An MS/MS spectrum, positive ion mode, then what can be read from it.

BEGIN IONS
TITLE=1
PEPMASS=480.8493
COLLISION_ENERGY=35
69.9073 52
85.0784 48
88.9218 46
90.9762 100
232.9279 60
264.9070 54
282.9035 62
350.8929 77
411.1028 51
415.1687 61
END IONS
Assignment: Likely inorganic or metal-containing ion. Confidence 0.65. tR 860 s.

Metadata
Source: Homo sapiens
Acquired on: Obitrap ID-X Tribrid
Time: 2-10 days (fresh, pre-placement)
Clinical group: deceased body donor
Material: tibial bone
Decomposition stage: Fresh
Method: HILIC, positive ESI, metabolomics
Title: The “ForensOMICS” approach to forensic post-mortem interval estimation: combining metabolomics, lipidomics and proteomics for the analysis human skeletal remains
